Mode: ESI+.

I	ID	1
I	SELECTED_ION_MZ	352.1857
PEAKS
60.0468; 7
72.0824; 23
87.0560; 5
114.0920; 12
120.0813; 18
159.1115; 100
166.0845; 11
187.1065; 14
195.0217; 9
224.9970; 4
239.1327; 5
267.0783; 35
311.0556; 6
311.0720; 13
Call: C17H26N3O5+; most likely C17H25N3O5 as [M+H]+. No structure assigned. Observed at 534 s.

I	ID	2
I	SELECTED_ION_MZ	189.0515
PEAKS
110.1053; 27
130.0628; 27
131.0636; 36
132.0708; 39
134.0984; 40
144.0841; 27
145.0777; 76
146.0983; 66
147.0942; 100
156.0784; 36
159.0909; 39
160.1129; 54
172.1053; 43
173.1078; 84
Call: Composition C9H10NaO3+; not identified further. This ion alone may not settle the call. Observed at 543 s.

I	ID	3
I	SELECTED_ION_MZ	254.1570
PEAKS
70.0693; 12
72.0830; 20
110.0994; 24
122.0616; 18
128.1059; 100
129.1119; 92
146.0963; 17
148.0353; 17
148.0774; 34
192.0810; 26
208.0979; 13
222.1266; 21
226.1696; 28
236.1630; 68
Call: Best ion formula, uncertain: C13H21N2O3+. The selected precursor is its M+1 isotope peak. Observed at 529 s.

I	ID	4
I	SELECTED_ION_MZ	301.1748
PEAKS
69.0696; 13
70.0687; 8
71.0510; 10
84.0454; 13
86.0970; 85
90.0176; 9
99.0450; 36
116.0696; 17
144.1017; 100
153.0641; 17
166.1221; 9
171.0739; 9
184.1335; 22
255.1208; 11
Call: Best ion formula, uncertain: C14H25N2O5+. Likely class: Carboxylic acids and derivatives. Observed at 532 s.
Peak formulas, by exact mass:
  m/z 69.0696 C5H9+
  m/z 84.0454 C4H6NO+
  m/z 86.0970 C5H12N+
  m/z 90.0176 C2H4NO3+
  m/z 99.0450 C5H7O2+
  m/z 116.0696 C5H10NO2+
  m/z 144.1017 C7H14NO2+
  m/z 166.1221 C10H16NO+
  m/z 184.1335 C10H18NO2+

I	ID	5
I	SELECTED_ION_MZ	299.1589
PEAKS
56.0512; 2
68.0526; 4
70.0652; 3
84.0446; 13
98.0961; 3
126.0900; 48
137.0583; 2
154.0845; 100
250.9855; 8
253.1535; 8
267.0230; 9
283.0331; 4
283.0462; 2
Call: Best ion formula, uncertain: C14H23N2O5+. The call may need more than this one scan. Some main peaks are unassigned, so the spectrum may be mixed. Observed at 545 s.

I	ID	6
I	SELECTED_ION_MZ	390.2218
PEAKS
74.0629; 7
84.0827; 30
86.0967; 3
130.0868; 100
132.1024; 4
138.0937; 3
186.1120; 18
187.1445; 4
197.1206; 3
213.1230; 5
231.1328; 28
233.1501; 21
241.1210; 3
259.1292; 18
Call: C17H32N3O7+; most likely C17H31N3O7 as [M+H]+. No structure assigned. Observed at 540 s.
Peak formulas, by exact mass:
  m/z 130.0868 C6H12NO2+
  m/z 132.1024 C6H14NO2+
  m/z 186.1120 C9H16NO3+
  m/z 187.1445 C9H19N2O2+
  m/z 213.1230 C10H17N2O3+
  m/z 231.1328 C10H19N2O4+
  m/z 233.1501 C10H21N2O4+
  m/z 259.1292 C11H19N2O5+

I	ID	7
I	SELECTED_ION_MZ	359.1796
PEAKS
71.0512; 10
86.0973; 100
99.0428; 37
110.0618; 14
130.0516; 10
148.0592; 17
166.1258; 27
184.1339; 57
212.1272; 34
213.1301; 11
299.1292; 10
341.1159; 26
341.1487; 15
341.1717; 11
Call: Best ion formula, uncertain: C16H27N2O7+. Observed at 534 s.
Peak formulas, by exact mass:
  m/z 86.0973 C5H12N+
  m/z 130.0516 C8H6N2+•
  m/z 184.1339 C10H18NO2+
  m/z 212.1272 C11H18NO3+
  m/z 341.1487 C16H23NO7+•
  m/z 341.1717 C16H25N2O6+ loss of H2O

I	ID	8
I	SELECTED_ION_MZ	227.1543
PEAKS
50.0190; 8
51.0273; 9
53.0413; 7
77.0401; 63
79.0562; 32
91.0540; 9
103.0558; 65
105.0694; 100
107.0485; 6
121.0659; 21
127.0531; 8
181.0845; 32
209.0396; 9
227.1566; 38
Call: Best ion formula, uncertain: C15H19N2+. This ion alone may not settle the call. Some main peaks are unassigned, so the spectrum may be mixed. Observed at 544 s.

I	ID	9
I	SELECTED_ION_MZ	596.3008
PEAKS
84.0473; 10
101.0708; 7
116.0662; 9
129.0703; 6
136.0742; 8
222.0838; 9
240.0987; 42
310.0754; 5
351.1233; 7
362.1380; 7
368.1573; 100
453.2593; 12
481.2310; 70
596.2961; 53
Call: Low-mass fragments fit 129.0703 C10H9+, 101.0708 C4H9N2O+. Observed at 530 s.

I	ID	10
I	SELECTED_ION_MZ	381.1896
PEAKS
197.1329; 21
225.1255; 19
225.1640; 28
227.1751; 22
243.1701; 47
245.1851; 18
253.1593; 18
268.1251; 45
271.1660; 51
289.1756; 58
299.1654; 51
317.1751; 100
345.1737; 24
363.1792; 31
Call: Best ion formula, uncertain: C20H29O7+. A better scan would help confirm this. Observed at 546 s.

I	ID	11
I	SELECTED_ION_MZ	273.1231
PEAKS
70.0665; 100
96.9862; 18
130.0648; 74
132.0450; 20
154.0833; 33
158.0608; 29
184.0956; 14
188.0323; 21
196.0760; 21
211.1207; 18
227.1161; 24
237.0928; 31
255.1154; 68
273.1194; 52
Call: C15H17N2O3+; most likely C15H16N2O3 as [M+H]+. No structure assigned. Observed at 532 s.

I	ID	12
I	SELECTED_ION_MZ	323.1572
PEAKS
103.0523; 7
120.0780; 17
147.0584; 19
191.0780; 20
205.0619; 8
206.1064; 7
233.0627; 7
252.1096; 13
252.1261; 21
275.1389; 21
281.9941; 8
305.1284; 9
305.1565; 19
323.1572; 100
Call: Mass differences fit C8H13NO5 to 120.0780. Observed at 532 s.

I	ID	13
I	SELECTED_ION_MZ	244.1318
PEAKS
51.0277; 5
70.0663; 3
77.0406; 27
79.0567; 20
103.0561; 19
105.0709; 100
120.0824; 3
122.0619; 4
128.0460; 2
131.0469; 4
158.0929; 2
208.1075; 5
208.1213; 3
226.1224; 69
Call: Mass differences fit H2O to 226.1224. Ranked ion formulas (unconfirmed): C15H18NO2+ 0.92. Top candidate: [M+H]+ of C15H17NO2. If C15H18NO2+: fragment formulas: 226.1224 C15H16NO+, 105.0709 C8H9+. Observed at 541 s.

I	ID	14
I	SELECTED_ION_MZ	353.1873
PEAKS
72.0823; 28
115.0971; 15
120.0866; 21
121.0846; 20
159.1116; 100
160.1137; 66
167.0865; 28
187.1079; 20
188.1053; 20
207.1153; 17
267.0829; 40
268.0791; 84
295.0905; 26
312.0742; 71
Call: Best ion formula, uncertain: C17H26N3O5+. The selected precursor is its M+1 isotope peak. Observed at 535 s.

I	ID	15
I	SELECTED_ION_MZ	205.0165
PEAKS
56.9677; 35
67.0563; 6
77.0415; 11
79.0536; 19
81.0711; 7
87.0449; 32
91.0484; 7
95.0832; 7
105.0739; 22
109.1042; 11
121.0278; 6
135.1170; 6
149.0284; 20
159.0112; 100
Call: Mass differences fit CH2O2 to 159.0112. Low-mass fragments fit 87.0449 C4H7O2+, 79.0536 C6H7+. Observed at 546 s.

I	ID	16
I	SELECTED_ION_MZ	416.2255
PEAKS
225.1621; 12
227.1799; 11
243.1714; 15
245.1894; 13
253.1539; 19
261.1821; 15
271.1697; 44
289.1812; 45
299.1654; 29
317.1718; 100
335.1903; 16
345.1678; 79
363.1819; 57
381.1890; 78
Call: C20H34NO8+; most likely C20H30O8 as [M+NH4]+. No structure assigned. Observed at 546 s.
Peak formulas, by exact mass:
  m/z 227.1799 C17H23+
  m/z 245.1894 C17H25O+
  m/z 271.1697 C18H23O2+
  m/z 289.1812 C18H25O3+
  m/z 299.1654 C19H23O3+
  m/z 345.1678 C20H25O5+ loss of H9NO3
  m/z 363.1819 C20H27O6+ loss of 2 H2O + NH3
  m/z 381.1890 C20H29O7+ loss of H2O + NH3

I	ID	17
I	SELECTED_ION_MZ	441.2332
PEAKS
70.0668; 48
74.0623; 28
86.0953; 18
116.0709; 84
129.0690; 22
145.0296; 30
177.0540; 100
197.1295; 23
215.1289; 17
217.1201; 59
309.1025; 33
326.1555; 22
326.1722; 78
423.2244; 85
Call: Best ion formula, uncertain: C20H33N4O7+. Observed at 531 s.
Peak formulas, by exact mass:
  m/z 116.0709 C5H10NO2+
  m/z 129.0690 C10H9+
  m/z 145.0296 C9H5O2+
  m/z 177.0540 C10H9O3+
  m/z 197.1295 C10H17N2O2+
  m/z 217.1201 C12H15N3O+•
  m/z 326.1722 C15H24N3O5+
  m/z 423.2244 C20H31N4O6+ loss of H2O

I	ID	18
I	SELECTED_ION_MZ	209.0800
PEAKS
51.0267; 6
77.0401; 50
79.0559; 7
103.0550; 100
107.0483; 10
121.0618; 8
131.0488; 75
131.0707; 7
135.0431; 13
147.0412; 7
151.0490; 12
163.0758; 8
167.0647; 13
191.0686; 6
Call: C11H13O4+; most likely C11H12O4 as [M+H]+. No structure assigned. Observed at 547 s.
Peak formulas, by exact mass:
  m/z 103.0550 C8H7+
  m/z 107.0483 C7H7O+
  m/z 131.0488 C9H7O+ loss of C2H6O3
  m/z 135.0431 C8H7O2+ loss of C3H6O2
  m/z 163.0758 C10H11O2+ loss of CH2O2

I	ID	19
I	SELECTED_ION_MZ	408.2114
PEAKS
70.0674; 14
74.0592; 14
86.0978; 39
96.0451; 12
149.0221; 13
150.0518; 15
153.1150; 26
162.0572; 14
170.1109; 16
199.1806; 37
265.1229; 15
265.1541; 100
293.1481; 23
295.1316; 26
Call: Low-mass fragments fit 96.0451 C5H6NO+, 74.0592 C3H8NO+. Observed at 531 s.

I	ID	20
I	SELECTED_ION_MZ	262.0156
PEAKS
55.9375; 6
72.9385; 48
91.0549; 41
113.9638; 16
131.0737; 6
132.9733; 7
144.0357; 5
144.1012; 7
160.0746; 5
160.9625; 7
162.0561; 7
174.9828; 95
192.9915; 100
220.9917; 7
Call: Reads as metal adduct ion. Observed at 545 s.

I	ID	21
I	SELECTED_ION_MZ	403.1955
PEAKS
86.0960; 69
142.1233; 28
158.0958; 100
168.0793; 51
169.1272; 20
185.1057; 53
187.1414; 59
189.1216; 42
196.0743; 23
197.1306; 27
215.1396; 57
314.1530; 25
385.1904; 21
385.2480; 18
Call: Low-mass fragments fit 142.1233 C8H16NO+, 86.0960 C5H12N+. Possible markers: 86.0960 (leucine or isoleucine immonium). Observed at 532 s.

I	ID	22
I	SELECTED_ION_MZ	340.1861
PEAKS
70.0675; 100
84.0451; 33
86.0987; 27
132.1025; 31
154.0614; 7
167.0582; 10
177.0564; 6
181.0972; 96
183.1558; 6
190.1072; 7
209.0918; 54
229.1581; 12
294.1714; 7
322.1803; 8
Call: Composition C16H26N3O5+; not identified further. Observed at 545 s.
Peak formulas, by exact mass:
  m/z 84.0451 C4H6NO+
  m/z 132.1025 C6H14NO2+
  m/z 154.0614 C6H8N3O2+
  m/z 181.0972 C9H13N2O2+
  m/z 190.1072 C8H16NO4+
  m/z 209.0918 C10H13N2O3+
  m/z 229.1581 C14H19N3+•

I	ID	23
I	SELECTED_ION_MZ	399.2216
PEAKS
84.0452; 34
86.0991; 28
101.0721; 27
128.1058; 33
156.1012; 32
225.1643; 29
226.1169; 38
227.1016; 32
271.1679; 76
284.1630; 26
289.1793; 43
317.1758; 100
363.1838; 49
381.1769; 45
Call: Best ion formula, uncertain: C18H31N4O6+. The call may need more than this one scan. Observed at 545 s.
Peak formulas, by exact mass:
  m/z 84.0452 C4H6NO+
  m/z 101.0721 C4H9N2O+
  m/z 156.1012 C8H14NO2+
  m/z 227.1016 C10H15N2O4+
  m/z 271.1679 C16H21N3O+•
  m/z 289.1793 C16H23N3O2+•
  m/z 317.1758 C17H23N3O3+•

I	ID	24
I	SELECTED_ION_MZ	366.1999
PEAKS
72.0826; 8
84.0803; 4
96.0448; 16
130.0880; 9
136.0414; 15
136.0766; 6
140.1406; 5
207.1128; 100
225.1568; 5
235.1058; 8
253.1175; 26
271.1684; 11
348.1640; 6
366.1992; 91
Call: Low-mass fragments fit 136.0766 C8H10NO+. Ranked ion formulas (unconfirmed): C18H28N3O5+ 0.21. Observed at 542 s.

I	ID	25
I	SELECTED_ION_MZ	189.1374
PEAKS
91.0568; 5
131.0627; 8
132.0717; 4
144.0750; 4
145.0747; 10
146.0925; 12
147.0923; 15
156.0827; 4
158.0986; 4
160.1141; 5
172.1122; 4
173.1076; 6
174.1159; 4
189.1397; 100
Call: Best ion formula, uncertain: C12H17N2+. Observed at 542 s.

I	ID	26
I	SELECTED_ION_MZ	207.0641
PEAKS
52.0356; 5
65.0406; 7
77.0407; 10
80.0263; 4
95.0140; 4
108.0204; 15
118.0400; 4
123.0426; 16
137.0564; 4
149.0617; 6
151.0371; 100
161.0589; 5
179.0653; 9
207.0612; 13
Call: Composition C11H11O4+; not identified further. This ion alone may not settle the call. Some main peaks are unassigned, so the spectrum may be mixed. Observed at 535 s.

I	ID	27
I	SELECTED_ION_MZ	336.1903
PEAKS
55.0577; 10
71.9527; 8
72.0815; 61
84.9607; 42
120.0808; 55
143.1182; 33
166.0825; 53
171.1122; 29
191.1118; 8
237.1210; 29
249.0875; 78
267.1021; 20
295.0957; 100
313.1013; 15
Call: Composition C17H26N3O4+; not identified further. Likely class: Polypeptides. Observed at 535 s.
Peak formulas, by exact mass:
  m/z 72.0815 C4H10N+
  m/z 120.0808 C8H10N+
  m/z 143.1182 C7H15N2O+
  m/z 166.0825 C4H12N3O4+
  m/z 171.1122 C8H15N2O2+
  m/z 249.0875 C12H13N2O4+ loss of C5H13N

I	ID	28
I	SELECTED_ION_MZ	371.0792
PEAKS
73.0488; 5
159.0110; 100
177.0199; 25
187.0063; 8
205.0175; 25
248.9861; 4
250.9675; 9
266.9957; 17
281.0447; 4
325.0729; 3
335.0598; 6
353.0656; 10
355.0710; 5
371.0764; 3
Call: Reads as iron adduct ion (FeC18H21NO4+). Observed at 542 s.

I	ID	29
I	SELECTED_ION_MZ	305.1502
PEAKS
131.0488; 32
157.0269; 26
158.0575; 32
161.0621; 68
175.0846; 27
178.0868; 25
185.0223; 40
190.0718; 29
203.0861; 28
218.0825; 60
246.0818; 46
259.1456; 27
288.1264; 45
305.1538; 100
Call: Mass differences fit CH2O2 to 259.1456. Observed at 530 s.

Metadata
Source given for the study: vinegar
MS platform: Agilent 5977B,  TripleTOF5600
Material: commercial vinegar
Data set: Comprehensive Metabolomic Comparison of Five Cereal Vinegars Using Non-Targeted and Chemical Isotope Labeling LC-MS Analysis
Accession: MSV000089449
